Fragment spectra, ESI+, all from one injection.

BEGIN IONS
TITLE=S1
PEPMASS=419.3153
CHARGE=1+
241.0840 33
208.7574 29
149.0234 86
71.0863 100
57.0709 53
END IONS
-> Assigned ions: 149.0234 C8H5O3+, 71.0863 C5H11+, 57.0709 C4H9+. Likely formula C26H42O4 ([M+H]+, ion C26H43O4+). Class: Benzene and substituted derivatives. Observed at 295 s. Collision energy 30.
Ranked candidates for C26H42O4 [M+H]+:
Maxacalcitol, C=C1C(=CC=C2CCCC3(C)C2CCC3C(C)OCCC(C)(C)O)CC(O)CC1O 30%
Diisononyl phthalate, CC(C)CCCCCCOC(=O)c1ccccc1C(=O)OCCCCCCC(C)C 17%
CC(C)CCCCCCCCOC(=O)c1ccccc1C(=O)OCCCCC(C)C 4%
Octyl decyl phthalate, CCCCCCCCCCOC(=O)c1ccccc1C(=O)OCCCCCCCC 4%
something else 45%

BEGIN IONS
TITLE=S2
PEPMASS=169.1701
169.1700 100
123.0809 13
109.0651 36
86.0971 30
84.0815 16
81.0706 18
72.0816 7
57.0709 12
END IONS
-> Ion formula C10H21N2+; adduct and structure open. A better scan would help confirm this. Observed at 293 s. Collision energy 30.

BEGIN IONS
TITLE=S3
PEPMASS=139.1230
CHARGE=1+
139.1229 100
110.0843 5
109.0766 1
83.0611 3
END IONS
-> Losses from the precursor: C4H8 to 83.0611. Fragments: 109.0766 C6H9N2+, 83.0611 C4H7N2+. Likely formula C8H14N2 ([M+H]+, ion C8H15N2+). Observed at 290 s. Collision energy 30.

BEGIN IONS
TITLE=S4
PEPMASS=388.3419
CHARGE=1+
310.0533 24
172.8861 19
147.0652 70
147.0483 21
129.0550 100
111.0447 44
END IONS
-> Assigned ions: 147.0652 C6H11O4+, 129.0550 C6H9O3+, 111.0447 C6H7O2+. Likely Di(2-ethylhexyl) adipate, CCCCC(CC)COC(=O)CCCCC(=O)OCC(CC)CCCC (C22H42O4, [M+NH4]+). Class: Fatty Acyls. Observed at 293 s. Collision energy 30.
Ranked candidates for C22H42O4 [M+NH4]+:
Di(2-ethylhexyl) adipate, CCCCC(CC)COC(=O)CCCCC(=O)OCC(CC)CCCC 88%
something else 12%

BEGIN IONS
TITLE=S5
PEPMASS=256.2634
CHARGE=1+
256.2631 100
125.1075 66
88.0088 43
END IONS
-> Ion formula C16H34NO+; adduct and structure open. A better scan would help confirm this. The spectrum may be mixed. Observed at 292 s. Collision energy 30.

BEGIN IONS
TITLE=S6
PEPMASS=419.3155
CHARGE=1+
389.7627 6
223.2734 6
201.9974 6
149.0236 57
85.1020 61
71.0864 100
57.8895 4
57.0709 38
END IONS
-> Ranked ion formulas (unconfirmed): C26H43O4+, score 0.78. The first would be C26H42O4 as [M+H]+. Under C26H43O4+: assigned ions: 149.0236 C8H5O3+, 85.1020 C6H13+, 71.0864 C5H11+, 57.0709 C4H9+. Observed at 286 s. Collision energy 30.

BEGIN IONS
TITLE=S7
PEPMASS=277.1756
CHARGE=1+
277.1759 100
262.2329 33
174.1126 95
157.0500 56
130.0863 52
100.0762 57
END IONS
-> Ion formula probably C12H25N2O5+. A better scan would help confirm this. Observed at 300 s. Collision energy 30.

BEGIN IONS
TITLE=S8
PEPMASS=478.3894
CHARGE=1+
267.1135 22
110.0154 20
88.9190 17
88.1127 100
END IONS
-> Ion formula C29H52NO4+; adduct and structure open. A better scan would help confirm this. Observed at 294 s. Collision energy 30.

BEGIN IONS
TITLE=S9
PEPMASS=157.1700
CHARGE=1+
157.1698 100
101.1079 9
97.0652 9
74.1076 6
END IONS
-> Losses from the precursor: C4H8 to 101.1079. Ion formula probably C9H21N2+. A better scan would help confirm this. Observed at 296 s. Collision energy 30.

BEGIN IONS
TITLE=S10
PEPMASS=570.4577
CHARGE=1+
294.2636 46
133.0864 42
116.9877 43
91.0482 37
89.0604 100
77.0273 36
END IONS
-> Ion formula C29H64NO9+; adduct and structure open. A better scan would help confirm this. Observed at 288 s. Collision energy 30.

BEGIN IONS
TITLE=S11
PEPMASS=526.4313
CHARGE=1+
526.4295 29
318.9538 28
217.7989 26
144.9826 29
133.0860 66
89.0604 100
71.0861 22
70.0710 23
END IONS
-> [M+NH4]+ of C27H56O8; a weak lead is CCCCCCCCCCCCCOCCOCCOCCOCCOCCOCCOCCO or something close to it. Class: Organooxygen compounds. A better scan would help confirm this. Observed at 286 s. Collision energy 30.
Ranked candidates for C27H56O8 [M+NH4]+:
CCCCCCCCCCCCCOCCOCCOCCOCCOCCOCCOCCO 65%
CC(C)CCCCCCCCCCOCCOCCOCCOCCOCCOCCOCCO 3%
something else 32%

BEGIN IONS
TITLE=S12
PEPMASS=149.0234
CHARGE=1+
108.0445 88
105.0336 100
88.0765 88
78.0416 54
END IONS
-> Losses from the precursor: CO2 to 105.0336. Ion formula probably C8H5O3+. A better scan would help confirm this. The spectrum may be mixed. Observed at 297 s. Collision energy 30.

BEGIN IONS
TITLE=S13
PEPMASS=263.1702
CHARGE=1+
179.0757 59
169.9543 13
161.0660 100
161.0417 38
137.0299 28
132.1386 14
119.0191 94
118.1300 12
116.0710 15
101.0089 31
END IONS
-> No confident match or formula. Observed at 283 s. Collision energy 30.

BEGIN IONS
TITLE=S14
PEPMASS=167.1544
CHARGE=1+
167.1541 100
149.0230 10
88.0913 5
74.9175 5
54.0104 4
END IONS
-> Ion formula probably C10H19N2+. Observed at 300 s. Collision energy 30.

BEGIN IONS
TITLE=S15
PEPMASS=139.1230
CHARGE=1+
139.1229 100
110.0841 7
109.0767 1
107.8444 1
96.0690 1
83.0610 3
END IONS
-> Losses from the precursor: C4H8 to 83.0610. Likely formula C8H14N2 ([M+H]+, ion C8H15N2+). Observed at 298 s. Collision energy 30.

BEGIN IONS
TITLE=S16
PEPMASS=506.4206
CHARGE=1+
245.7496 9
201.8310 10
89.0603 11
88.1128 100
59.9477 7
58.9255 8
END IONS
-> Ranked ion formulas (unconfirmed): C31H56NO4+, score 0.50. Observed at 284 s. Collision energy 30.

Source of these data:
Species: Homo sapiens
Mass spectrometer: Thermo Q Exactive Orbitrap
Method: reversed-phase C18, positive mode
Material: whole blood
Clinical group: maple syrup urine disease
Extract: methanol
Run details: disease state: MSUD; chromatography: Reversed phase; Phenomenex Kinetex C18 (30 x 2.1mm,1.7um)
Data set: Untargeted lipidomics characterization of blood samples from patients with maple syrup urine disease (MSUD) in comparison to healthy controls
